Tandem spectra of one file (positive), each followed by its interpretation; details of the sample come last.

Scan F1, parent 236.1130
vs >50%: 208.170, 159.065 [C7H11O4+ loss of C2H7NO2]. m 4-15%: 190.159, 148.112, 134.097, 117.055 [C5H9O3+]. w <4%: 195.148, 149.132, 125.834, 109.102.
Call: [M+NH4]+ of C9H14O6; best candidate, uncertain: triacetin, CC(=O)OCC(COC(C)=O)OC(C)=O. A better scan would help confirm this. RT = 7.2 min.
Ranked candidates for C9H14O6 [M+NH4]+: triacetin, CC(=O)OCC(COC(C)=O)OC(C)=O 57%; not listed 43%

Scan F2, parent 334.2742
vs >50%: 334.274 [precursor]. s 15-50%: 242.211 [C14H28NO2+ loss of C7H8], 91.055 [C7H7+]. m 4-15%: 299.062. w <4%: 281.050, 243.754, 119.086.
Call: C21H36NO2+; most likely C21H36NO2 as [M]+. No structure assigned. RT = 7.6 min.
Ranked candidates for C21H36NO2 [M]+: C[N+](C)(CCCCCCCCCCCC(=O)O)Cc1ccccc1 (in silico) 19%; benzyl-(2-decoxy-2-oxoethyl)-dimethylazanium, CCCCCCCCCCOC(=O)C[N+](C)(C)Cc1ccccc1 5%; not listed 76%

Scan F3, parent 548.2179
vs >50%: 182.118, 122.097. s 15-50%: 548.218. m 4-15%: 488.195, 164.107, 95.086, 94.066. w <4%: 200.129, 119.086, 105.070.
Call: Tentative formulas, best first: C20H38NO16+ (93% of fragment height); C33H30N3O5+ (93% of fragment height). Under C20H38NO16+: main product ions: 182.118 C10H16NO2+, 164.107 C10H14NO+, 122.097 C8H12N+, 95.086 C7H11+, 94.066 C6H8N+. RT = 7.9 min

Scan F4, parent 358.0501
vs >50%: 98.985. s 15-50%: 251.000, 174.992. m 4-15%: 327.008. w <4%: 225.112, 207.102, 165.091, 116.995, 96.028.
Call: Ion formula probably C10H24Cl3NO4P+. RT = 9.3 min

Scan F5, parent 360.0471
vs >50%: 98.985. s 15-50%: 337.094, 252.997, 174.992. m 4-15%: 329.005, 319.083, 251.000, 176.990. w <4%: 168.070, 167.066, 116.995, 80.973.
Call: Ion formula probably C10H24Cl3NO4P+. What was isolated is the M+2 isotope of that ion. RT = 9.3 min

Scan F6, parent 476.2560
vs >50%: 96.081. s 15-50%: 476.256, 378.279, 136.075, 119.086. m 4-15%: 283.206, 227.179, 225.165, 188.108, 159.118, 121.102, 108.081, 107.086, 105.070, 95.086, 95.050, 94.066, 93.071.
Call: Neutral losses: H3PO4 to 378.279. Low-mass fragments fit 159.118 C12H15+, 121.102 C9H13+, 119.086 C9H11+, 108.081 C7H10N+, 107.086 C8H11+, 105.070 C8H9+, 96.081 C6H10N+, 95.086 C7H11+, 95.050 C6H7O+, 94.066 C6H8N+, 93.071 C7H9+. Tentative formulas, best first: C26H39NO5P+ (96% of fragment height). RT = 9.4 min

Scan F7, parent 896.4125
vs >50%: 155.070 [C8H11O3+]. s 15-50%: 259.117 [C12H19O6+], 241.107 [C12H17O5+]. m 4-15%: 431.190, 345.154 [C16H25O8+], 327.144 [C16H23O7+], 191.092 [C8H15O5+], 173.081 [C8H13O4+], 87.045 [C4H7O2+]. w <4%: 533.605, 517.224, 363.166, 277.129.
Call: Likely CC(O)CC(=O)OC(C)CC(=O)OC(C)CC(=O)OC(C)CC(=O)OC(C)CC(=O)OC(C)CC(=O)OC(C)CC(=O)OC(C)CC(=O)OC(C)CC(=O)OC(C)CC(=O)O (C40H62O21, [M+NH4]+). RT = 9.8 min.
Ranked candidates for C40H62O21 [M+NH4]+: CC(O)CC(=O)OC(C)CC(=O)OC(C)CC(=O)OC(C)CC(=O)OC(C)CC(=O)OC(C)CC(=O)OC(C)CC(=O)OC(C)CC(=O)OC(C)CC(=O)OC(C)CC(=O)O 71%; not listed 29%

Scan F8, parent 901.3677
vs >50%: 901.366 [precursor]. s 15-50%: 539.210 [C24H36NaO12+], 453.173, 367.137 [C16H24NaO8+], 281.100 [C12H18NaO6+], 195.063 [C8H12NaO4+]. m 4-15%: 711.283 [C32H48NaO16+], 625.246, 557.222 [C24H38NaO13+], 471.185 [C20H32NaO11+], 385.149, 299.112 [C12H20NaO7+], 213.074 [C8H14NaO5+]. w <4%: 815.342, 797.316, 729.293, 643.255, 281.129.
Call: Likely CC(O)CC(=O)OC(C)CC(=O)OC(C)CC(=O)OC(C)CC(=O)OC(C)CC(=O)OC(C)CC(=O)OC(C)CC(=O)OC(C)CC(=O)OC(C)CC(=O)OC(C)CC(=O)O (C40H62O21, [M+Na]+). RT = 9.8 min.
Ranked candidates for C40H62O21 [M+Na]+: CC(O)CC(=O)OC(C)CC(=O)OC(C)CC(=O)OC(C)CC(=O)OC(C)CC(=O)OC(C)CC(=O)OC(C)CC(=O)OC(C)CC(=O)OC(C)CC(=O)OC(C)CC(=O)O 76%; not listed 24%

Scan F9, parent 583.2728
vs >50%: 583.272 [precursor]. s 15-50%: 437.214 [C21H34NaO8+], 395.168 [C18H28NaO8+]. m 4-15%: 211.094 [C9H16NaO4+]. w <4%: 423.197, 415.232 [C19H36NaO8+], 409.183 [C19H30NaO8+], 381.153 [C17H26NaO8+], 225.111 [C10H18NaO4+], 189.112 [C9H17O4+], 185.081 [C9H13O4+], 169.047 [C6H10NaO4+], 157.086 [C8H13O3+], 143.070 [C7H11O3+], 139.075 [C8H11O2+], 129.055 [C6H9O3+], 111.081 [C7H11O+], 83.086 [C6H11+].
Call: Ion formula probably C27H44NaO12+. RT = 9.9 min

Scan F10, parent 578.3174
vs >50%: 415.233 [C21H35O8+], 373.186 [C18H29O8+], 185.081 [C9H13O4+]. s 15-50%: 401.217 [C20H33O8+], 245.139 [C12H21O5+], 213.112 [C11H17O4+], 189.112 [C9H17O4+], 157.086 [C8H13O3+], 111.081 [C7H11O+], 111.045 [C6H7O2+], 83.086 [C6H11+]. m 4-15%: 199.097 [C10H15O4+], 175.097 [C8H15O4+], 143.071 [C7H11O3+], 139.075 [C8H11O2+], 129.055 [C6H9O3+], 125.097 [C8H13O+], 101.060 [C5H9O2+].
Call: Ion formula probably C27H48NO12+. RT = 9.9 min

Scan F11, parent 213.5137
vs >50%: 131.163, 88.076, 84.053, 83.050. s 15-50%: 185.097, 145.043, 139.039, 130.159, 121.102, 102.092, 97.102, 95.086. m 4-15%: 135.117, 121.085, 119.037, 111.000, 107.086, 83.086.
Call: No confident match or formula. RT = 10.0 min

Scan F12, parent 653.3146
vs >50%: 653.313 [precursor]. s 15-50%: 239.089 [C10H16NaO5+]. m 4-15%: 479.227 [C23H36NaO9+], 451.194 [C21H32NaO9+], 437.216 [C21H34NaO8+], 225.110 [C10H18NaO4+]. w <4%: 639.600, 401.871, 121.066.
Call: Ion formula probably C31H50NaO13+. RT = 10.0 min

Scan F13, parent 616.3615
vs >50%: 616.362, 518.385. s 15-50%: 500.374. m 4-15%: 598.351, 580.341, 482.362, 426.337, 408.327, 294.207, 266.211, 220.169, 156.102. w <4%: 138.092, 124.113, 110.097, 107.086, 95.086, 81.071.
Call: Neutral losses: H2O to 598.351, 2 H2O to 580.341, H3PO4 to 518.385. Tentative formulas, best first: C31H55NO9P+ (96% of fragment height); C33H55KNO7+ (96% of fragment height). The first would be C31H54NO9P as [M+H]+. Under C31H55NO9P+: main product ions: 598.351 C31H53NO8P+, 580.341 C31H51NO7P+, 518.385 C31H52NO5+, 426.337 C28H44NO2+, 408.327 C28H42NO+, 294.207 C17H28NO3+, 220.169 C14H22NO+, 156.102 C8H14NO2+, 138.092 C8H12NO+, 124.113 C8H14N+, 110.097 C7H12N+, 107.086 C8H11+, 95.086 C7H11+, 81.071 C6H9+. RT = 10.0 min

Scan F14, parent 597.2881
vs >50%: 597.287 [precursor]. m 4-15%: 451.230, 437.214, 423.199 [C20H32NaO8+], 409.183, 395.167 [C18H28NaO8+], 225.110 [C10H18NaO4+], 129.055 [C6H9O3+], 125.096 [C8H13O+]. w <4%: 227.128 [C12H19O4+], 211.095 [C9H16NaO4+], 197.079 [C8H14NaO4+], 183.063 [C7H12NaO4+], 169.047 [C6H10NaO4+], 107.085 [C8H11+], 101.060 [C5H9O2+], 97.102 [C7H13+], 83.086 [C6H11+].
Call: Ion formula probably C28H46NaO12+. RT = 10.0 min

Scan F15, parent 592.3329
vs >50%: 429.249 [C22H37O8+], 227.128 [C12H19O4+], 129.055 [C6H9O3+], 125.096 [C8H13O+], 97.102 [C7H13+]. s 15-50%: 557.293, 443.263, 415.233 [C21H35O8+], 387.201 [C19H31O8+], 373.186 [C18H29O8+], 203.128 [C10H19O4+], 189.112 [C9H17O4+], 107.086 [C8H11+], 101.060 [C5H9O2+], 83.086 [C6H11+]. m 4-15%: 397.220, 213.112 [C11H17O4+], 135.080 [C9H11O+].
Call: Ion formula probably C28H50NO12+. RT = 10.0 min

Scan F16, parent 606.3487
vs >50%: 429.249 [C22H37O8+], 401.217 [C20H33O8+], 387.201 [C19H31O8+], 227.128 [C12H19O4+], 189.112 [C9H17O4+], 125.096 [C8H13O+]. s 15-50%: 571.311, 443.264 [C23H39O8+], 415.233 [C21H35O8+], 213.112 [C11H17O4+], 203.128 [C10H19O4+], 175.097 [C8H15O4+], 143.070 [C7H11O3+], 129.055 [C6H9O3+], 111.081 [C7H11O+], 111.044 [C6H7O2+], 97.102 [C7H13+], 83.086 [C6H11+].
Call: Ion formula probably C29H52NO12+. RT = 10.1 min

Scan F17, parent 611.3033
vs >50%: 611.304 [precursor]. m 4-15%: 451.231 [C22H36NaO8+], 437.215 [C21H34NaO8+], 423.198, 409.184 [C19H30NaO8+], 225.110 [C10H18NaO4+], 183.063 [C7H12NaO4+], 125.096 [C8H13O+]. w <4%: 227.128 [C12H19O4+], 211.093, 197.080 [C8H14NaO4+], 189.113 [C9H17O4+], 143.071 [C7H11O3+], 135.081 [C9H11O+], 111.081 [C7H11O+], 111.044 [C6H7O2+], 107.086 [C8H11+], 97.102 [C7H13+].
Call: Composition C29H48NaO12+; not identified further. Another ion of the same compound would help confirm this. RT = 10.1 min

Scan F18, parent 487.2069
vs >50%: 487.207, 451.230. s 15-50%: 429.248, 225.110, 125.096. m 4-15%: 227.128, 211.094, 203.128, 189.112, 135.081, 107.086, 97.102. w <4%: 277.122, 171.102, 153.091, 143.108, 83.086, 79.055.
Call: Neutral losses: HCl to 451.230. Low-mass fragments fit 125.096 C8H13O+, 107.086 C8H11+, 97.102 C7H13+. RT = 10.2 min

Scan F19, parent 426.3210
vs >50%: 200.165 [C11H22NO2+], 154.123 [C9H16NO+]. s 15-50%: 408.310. m 4-15%: 362.270 [C22H36NO3+ loss of C2H8O2], 226.181 [C13H24NO2+], 186.149 [C10H20NO2+], 180.175 [C12H22N+], 168.138 [C10H18NO+], 149.024 [C8H5O3+], 109.102 [C8H13+], 95.086 [C7H11+], 93.070 [C7H9+], 81.070 [C6H9+]. w <4%: 426.325 [precursor], 373.273, 331.265, 189.044, 137.096.
Call: C24H44NO5+; most likely C24H43NO5 as [M+H]+. No structure assigned. RT = 10.2 min

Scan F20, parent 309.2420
vs >50%: 221.117, 115.039 [C5H7O3+], 85.029 [C4H5O2+]. s 15-50%: 309.241 [precursor], 281.248 [C18H33O2+ loss of CO], 281.212 [C17H29O3+ loss of C2H4], 253.144, 193.123 [C12H17O2+], 175.112, 165.055, 133.101 [C10H13+], 95.086 [C7H11+]. m 4-15%: 291.232 [C19H31O2+ loss of H2O], 179.107 [C11H15O2+], 137.060 [C8H9O2+], 109.102 [C8H13+], 87.045 [C4H7O2+], 83.086 [C6H11+].
Call: Ion formula probably C19H33O3+. RT = 10.3 min

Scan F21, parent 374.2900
vs >50%: 307.227 [C19H31O3+ loss of CH9NO2], 293.247, 279.232 [C18H31O2+ loss of C2H9NO3], 163.075 [C10H11O2+], 109.102 [C8H13+], 95.086 [C7H11+]. s 15-50%: 339.253 [C20H35O4+ loss of H2O + NH3], 325.237 [C19H33O4+ loss of CH7NO], 293.175, 289.216, 261.221 [C18H29O+], 233.154, 211.206 [C14H27O+], 123.117 [C9H15+], 121.101 [C9H13+], 111.045 [C6H7O2+], 105.034 [C7H5O+], 81.071 [C6H9+].
Call: C20H40NO5+; most likely C20H36O5 as [M+NH4]+. No structure assigned. RT = 10.4 min.
Ranked candidates for C20H36O5 [M+NH4]+: CCCCCCCCCCCCCC(=O)OC(=O)CCCCC(=O)O (in silico) 8%; not listed 92%

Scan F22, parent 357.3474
vs >50%: 296.295 [C19H38NO+ loss of C2H7NO]. s 15-50%: 357.348 [precursor]. m 4-15%: 282.279 [C18H36NO+ loss of C3H9NO]. w <4%: 254.146, 109.102, 95.085, 83.085, 81.069.
Call: Tentatively 3-(hexadecanoylamino)-N,N-dimethylpropan-1-amine oxide, CCCCCCCCCCCCCCCC(=O)NCCC[N+](C)(C)[O-] or a related isomer (C21H44N2O2, [M+H]+). RT = 10.4 min.
Ranked candidates for C21H44N2O2 [M+H]+: 3-(hexadecanoylamino)-N,N-dimethylpropan-1-amine oxide, CCCCCCCCCCCCCCCC(=O)NCCC[N+](C)(C)[O-] 50%; not listed 50%

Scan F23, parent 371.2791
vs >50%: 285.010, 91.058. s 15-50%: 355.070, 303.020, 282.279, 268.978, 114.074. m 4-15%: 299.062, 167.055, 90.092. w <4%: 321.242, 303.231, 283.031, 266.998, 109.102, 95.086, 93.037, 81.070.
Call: Reads as siloxane background ion. RT = 10.5 min

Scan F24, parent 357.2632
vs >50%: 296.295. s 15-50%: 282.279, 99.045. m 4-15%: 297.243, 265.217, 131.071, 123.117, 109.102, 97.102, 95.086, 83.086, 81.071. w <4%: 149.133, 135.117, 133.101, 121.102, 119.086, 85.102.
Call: Ion formula probably C20H37O5+. Another ion of the same compound would help confirm this. RT = 10.6 min

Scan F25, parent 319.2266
vs >50%: 301.217 [C20H29O2+ loss of H2O], 263.164 [C16H23O3+ loss of C4H8]. m 4-15%: 245.135, 231.120, 217.105, 203.089, 189.074, 175.058, 163.058, 161.043, 151.097, 89.060, 83.086 [C6H11+]. w <4%: 259.152, 109.102, 107.086, 85.102, 81.071.
Call: C20H31O3+; most likely C20H30O3 as [M+H]+. No structure assigned. RT = 10.9 min

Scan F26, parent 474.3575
vs >50%: 439.322 [C29H43O3+ loss of H2O + NH3], 331.190 [C20H27O4+], 275.127. s 15-50%: 425.305 [C28H41O3+ loss of CH7NO], 387.252, 369.245, 353.247, 327.196, 313.180, 219.065 [C12H11O4+], 195.138 [C12H19O2+]. m 4-15%: 400.706, 383.258, 187.111 [C13H15O+], 173.061 [C11H9O2+], 144.931, 111.081 [C7H11O+], 93.071 [C7H9+].
Call: Ion formula probably C29H48NO4+. RT = 11.2 min

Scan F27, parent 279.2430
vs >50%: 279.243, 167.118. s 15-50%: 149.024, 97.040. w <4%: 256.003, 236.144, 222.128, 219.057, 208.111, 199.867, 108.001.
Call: Low-mass fragments fit 167.118 C9H15N2O+, 97.040 C4H5N2O+. RT = 11.3 min

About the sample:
Source given for the study: environmental samples
Acquired on: Q Exactive
Preparation in this study: Solid-phase extraction (PPL) of seawater DOM; 2D-LC with first-dimension fractionation, then reversed-phase LC-MS/MS on Q Exactive, acidic and basic conditions.
Run details: method: acidic mobile phase; setting: surface seawater, pier; material: seawater dissolved organic matter
Title: 2D-DOM I
Keywords: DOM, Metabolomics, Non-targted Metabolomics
